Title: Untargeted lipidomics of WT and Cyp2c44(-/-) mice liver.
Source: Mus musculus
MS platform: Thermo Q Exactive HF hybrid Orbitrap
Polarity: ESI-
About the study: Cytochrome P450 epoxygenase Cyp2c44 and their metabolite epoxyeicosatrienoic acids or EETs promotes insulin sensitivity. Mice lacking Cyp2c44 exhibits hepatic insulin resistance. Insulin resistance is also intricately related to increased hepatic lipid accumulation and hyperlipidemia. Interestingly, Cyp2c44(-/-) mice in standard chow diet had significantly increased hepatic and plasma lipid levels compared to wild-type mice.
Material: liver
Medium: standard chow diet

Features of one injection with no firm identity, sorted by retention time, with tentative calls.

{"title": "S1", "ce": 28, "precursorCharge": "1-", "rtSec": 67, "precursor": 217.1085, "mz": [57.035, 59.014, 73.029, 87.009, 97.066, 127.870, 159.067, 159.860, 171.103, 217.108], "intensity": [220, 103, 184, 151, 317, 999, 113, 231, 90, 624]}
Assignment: The ion is C10H17O5-.

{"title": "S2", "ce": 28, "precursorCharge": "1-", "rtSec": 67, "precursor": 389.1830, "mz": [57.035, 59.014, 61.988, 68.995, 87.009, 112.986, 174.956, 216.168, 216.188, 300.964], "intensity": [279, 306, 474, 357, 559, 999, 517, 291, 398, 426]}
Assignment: Small ions: 87.009 C3H3O3-, 59.014 C2H3O2-, 57.035 C3H5O-. Formula: undetermined. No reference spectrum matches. The spectrum may be mixed.

{"title": "S3", "ce": 28, "rtSec": 67, "precursor": 257.1037, "mz": [57.035, 59.014, 87.009, 153.092, 182.954, 195.176, 197.082, 210.950, 228.960, 257.103], "intensity": [377, 527, 558, 555, 289, 236, 281, 942, 467, 999], "ion": ["C3H5O-", "C2H3O2-", "C3H3O3-", "C9H13O2-", "", "", "C10H13O4- (C2H4O2 lost)", "", "", "C12H17O6- precursor"]}
Assignment: The ion is C12H17O6-. This scan alone may not settle the call. The spectrum may be mixed.

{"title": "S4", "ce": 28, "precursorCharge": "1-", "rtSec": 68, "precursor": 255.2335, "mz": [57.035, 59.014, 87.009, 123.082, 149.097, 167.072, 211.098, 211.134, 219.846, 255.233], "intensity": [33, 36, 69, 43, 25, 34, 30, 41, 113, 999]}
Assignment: Likely formula C16H32O2 ([M-H]-, ion C16H31O2-). The spectrum may be mixed.

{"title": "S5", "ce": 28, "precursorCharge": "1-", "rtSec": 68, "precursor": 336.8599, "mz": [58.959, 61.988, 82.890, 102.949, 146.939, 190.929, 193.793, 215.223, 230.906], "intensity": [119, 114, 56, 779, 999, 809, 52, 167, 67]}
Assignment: Reads as inorganic or metal-containing ion.

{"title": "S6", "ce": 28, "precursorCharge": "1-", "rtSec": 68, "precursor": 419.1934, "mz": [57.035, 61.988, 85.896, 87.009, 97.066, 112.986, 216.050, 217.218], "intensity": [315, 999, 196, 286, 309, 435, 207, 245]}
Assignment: Ion formula probably C19H31O10-. This spectrum alone may not be enough to confirm it. Some main peaks are unassigned, so the spectrum may be mixed.

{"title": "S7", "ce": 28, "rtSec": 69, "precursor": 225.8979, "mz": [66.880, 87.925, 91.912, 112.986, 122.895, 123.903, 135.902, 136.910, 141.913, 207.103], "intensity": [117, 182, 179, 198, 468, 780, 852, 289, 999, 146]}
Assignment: Reads as inorganic or metal-containing ion.

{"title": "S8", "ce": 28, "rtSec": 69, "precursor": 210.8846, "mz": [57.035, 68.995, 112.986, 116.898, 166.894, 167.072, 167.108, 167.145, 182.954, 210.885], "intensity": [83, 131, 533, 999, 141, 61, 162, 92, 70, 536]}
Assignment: Reads as inorganic or metal-containing ion. The spectrum may be mixed.

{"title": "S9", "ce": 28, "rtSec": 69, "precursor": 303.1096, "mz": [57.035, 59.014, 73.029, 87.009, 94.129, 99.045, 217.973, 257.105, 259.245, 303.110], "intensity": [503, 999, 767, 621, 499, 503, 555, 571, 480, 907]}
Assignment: The ion is C13H19O8-. Another ion of the same compound would help confirm this. The spectrum may be mixed.

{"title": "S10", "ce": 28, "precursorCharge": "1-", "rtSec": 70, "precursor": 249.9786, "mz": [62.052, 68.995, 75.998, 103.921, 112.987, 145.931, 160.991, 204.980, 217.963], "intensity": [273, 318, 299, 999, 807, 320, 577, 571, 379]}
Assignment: Reads as inorganic or metal-containing ion.

{"title": "S11", "ce": 28, "precursorCharge": "1-", "rtSec": 70, "precursor": 201.0774, "mz": [57.035, 59.014, 87.009, 99.045, 103.004, 113.061, 139.113, 157.087, 183.103, 201.078], "intensity": [208, 482, 999, 193, 205, 331, 960, 295, 258, 711], "ion": ["C3H5O-", "C2H3O2-", "C3H3O3-", "C5H7O2-", "C3H3O4- (C6H10O lost)", "C6H9O2- (C3H4O3 lost)", "", "C8H13O3- (CO2 lost)", "", "C9H13O5- precursor"]}
Assignment: Ion formula probably C9H13O5-. This spectrum alone may not be enough to confirm it. The spectrum may be mixed.

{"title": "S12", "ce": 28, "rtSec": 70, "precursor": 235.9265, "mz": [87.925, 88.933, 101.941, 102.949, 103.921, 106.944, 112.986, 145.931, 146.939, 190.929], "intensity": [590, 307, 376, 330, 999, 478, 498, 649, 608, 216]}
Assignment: Reads as inorganic or metal-containing ion.

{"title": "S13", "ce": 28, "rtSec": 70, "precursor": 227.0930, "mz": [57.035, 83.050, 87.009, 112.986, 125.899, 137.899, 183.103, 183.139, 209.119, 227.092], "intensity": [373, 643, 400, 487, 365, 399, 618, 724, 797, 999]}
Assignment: Ion formula probably C11H15O5-. The spectrum may be mixed.

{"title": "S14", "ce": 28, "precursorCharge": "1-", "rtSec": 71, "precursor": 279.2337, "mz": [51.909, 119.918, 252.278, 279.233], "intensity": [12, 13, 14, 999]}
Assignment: Ion formula probably C18H31O2-.

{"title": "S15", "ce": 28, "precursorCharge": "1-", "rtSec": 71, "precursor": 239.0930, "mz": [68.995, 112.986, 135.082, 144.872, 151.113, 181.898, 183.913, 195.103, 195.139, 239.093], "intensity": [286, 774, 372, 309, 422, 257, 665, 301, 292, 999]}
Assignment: The ion is C12H15O5-. Another ion of the same compound would help confirm this. The spectrum may be mixed.

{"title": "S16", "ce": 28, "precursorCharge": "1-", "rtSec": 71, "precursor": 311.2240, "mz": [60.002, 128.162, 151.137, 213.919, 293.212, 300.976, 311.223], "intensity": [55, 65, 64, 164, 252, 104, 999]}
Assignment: Ion formula probably C18H31O4-. The spectrum may be mixed.

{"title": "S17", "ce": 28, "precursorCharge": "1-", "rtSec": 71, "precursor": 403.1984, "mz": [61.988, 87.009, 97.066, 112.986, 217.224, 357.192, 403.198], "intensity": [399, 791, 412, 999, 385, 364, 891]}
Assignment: Ion formula probably C19H31O9-. This scan alone may not settle the call. The spectrum may be mixed.

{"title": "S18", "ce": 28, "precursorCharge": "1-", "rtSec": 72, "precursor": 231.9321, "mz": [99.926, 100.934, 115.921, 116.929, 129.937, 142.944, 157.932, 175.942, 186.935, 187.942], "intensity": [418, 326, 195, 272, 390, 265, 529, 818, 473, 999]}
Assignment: Reads as inorganic or metal-containing ion.

{"title": "S19", "ce": 28, "precursorCharge": "1-", "rtSec": 72, "precursor": 289.1301, "mz": [57.035, 58.006, 59.014, 73.029, 87.009, 97.066, 112.986, 127.040, 185.081, 289.129], "intensity": [347, 303, 436, 352, 481, 381, 277, 234, 235, 999], "ion": ["C3H5O-", "", "C2H3O2-", "C3H5O2-", "C3H3O3-", "C6H9O-", "", "C6H7O3-", "C9H13O4-", "C13H21O7- precursor"]}
Assignment: Ion formula probably C13H21O7-.

{"title": "S20", "ce": 28, "precursorCharge": "1-", "rtSec": 72, "precursor": 345.1565, "mz": [59.014, 87.009, 95.051, 99.045, 112.986, 113.061, 120.909, 143.071, 163.077, 345.156], "intensity": [400, 336, 165, 232, 317, 157, 172, 187, 159, 999], "ion": ["C2H3O2-", "C3H3O3-", "C6H7O-", "C5H7O2-", "", "C6H9O2-", "", "C7H11O3-", "C10H11O2-", "C16H25O8- precursor"]}
Assignment: Ion formula probably C16H25O8-.

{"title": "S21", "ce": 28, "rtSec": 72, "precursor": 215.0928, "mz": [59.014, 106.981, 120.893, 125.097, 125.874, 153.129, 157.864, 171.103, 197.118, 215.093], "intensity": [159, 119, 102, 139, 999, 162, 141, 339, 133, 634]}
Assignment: The ion is C10H15O5-. The spectrum may be mixed.

{"title": "S22", "ce": 28, "precursorCharge": "1-", "rtSec": 73, "precursor": 212.9798, "mz": [87.009, 112.986, 118.896, 125.097, 151.113, 168.892, 168.990, 169.087, 169.123, 195.103], "intensity": [22, 81, 172, 26, 22, 22, 999, 66, 48, 24], "ion": ["", "C2F3O2- (C2F4 lost)", "", "", "", "", "C3F7- (CO2 lost)", "", "", ""]}
Assignment: Likely PFBA, O=C(O)C(F)(F)C(F)(F)C(F)(F)F (C4HF7O2, [M-H]-). Likely class: Alkyl halides.
Ranked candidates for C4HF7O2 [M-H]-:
PFBA, O=C(O)C(F)(F)C(F)(F)C(F)(F)F, p=0.81
2,3,3,3-tetrafluoro-2-(trifluoromethyl)propanoic acid, O=C(O)C(F)(C(F)(F)F)C(F)(F)F, p=0.08
something else, p=0.11

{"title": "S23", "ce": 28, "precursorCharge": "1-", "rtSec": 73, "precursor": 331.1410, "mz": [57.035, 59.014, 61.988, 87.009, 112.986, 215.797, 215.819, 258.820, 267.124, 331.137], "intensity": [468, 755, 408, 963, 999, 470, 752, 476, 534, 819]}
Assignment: Ion formula probably C15H23O8-. Another ion of the same compound would help confirm this. The spectrum may be mixed.

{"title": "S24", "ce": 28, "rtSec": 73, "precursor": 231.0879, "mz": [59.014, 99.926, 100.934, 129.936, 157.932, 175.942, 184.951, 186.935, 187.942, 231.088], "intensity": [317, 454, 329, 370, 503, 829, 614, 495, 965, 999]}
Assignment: Ion formula probably C10H15O6-. This scan alone may not settle the call. Some main peaks are unassigned, so the spectrum may be mixed.

{"title": "S25", "ce": 28, "precursorCharge": "1-", "rtSec": 74, "precursor": 375.1672, "mz": [61.988, 73.029, 87.009, 99.046, 143.071, 188.907, 329.162], "intensity": [615, 278, 999, 547, 630, 377, 733], "ion": ["", "C3H5O2-", "C3H3O3-", "C5H7O2-", "C7H11O3-", "", "C16H25O7- (CH2O2 lost)"]}
Assignment: Ion formula probably C17H27O9-. This scan alone may not settle the call. The spectrum may be mixed.

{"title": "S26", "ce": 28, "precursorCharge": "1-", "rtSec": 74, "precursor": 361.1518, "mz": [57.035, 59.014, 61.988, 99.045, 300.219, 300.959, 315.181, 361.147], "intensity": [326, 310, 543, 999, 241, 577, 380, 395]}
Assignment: Small ions: 99.045 C5H7O2-, 59.014 C2H3O2-, 57.035 C3H5O-. Formula: undetermined. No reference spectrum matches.

{"title": "S27", "ce": 28, "rtSec": 74, "precursor": 287.1144, "mz": [57.035, 59.014, 61.001, 71.013, 73.029, 87.009, 99.045, 217.220, 287.113], "intensity": [165, 383, 130, 166, 170, 495, 178, 182, 999], "ion": ["C3H5O-", "C2H3O2-", "", "C3H3O2-", "C3H5O2-", "C3H3O3-", "C5H7O2-", "", "C13H19O7- precursor"]}
Assignment: Ion formula probably C13H19O7-.

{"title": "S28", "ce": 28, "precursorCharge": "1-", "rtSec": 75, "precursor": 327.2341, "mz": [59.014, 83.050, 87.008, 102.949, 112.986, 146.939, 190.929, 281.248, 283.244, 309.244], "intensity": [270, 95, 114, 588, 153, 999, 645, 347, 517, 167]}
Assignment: Neutral losses: CO2 to 283.244. Small ions: 87.008 C3H3O3-, 59.014 C2H3O2-. Formula: undetermined. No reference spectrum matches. The spectrum may be mixed.

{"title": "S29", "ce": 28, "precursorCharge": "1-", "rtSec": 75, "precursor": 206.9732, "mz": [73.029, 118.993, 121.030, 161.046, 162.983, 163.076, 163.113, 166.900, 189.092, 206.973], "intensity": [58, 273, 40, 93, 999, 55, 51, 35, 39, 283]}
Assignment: Reads as inorganic or metal-containing ion. This scan alone may not settle the call.

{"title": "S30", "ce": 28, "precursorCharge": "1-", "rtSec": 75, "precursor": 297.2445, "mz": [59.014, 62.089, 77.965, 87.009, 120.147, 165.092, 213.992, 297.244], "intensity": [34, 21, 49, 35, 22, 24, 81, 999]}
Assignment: The ion is C18H33O3-. This scan alone may not settle the call.
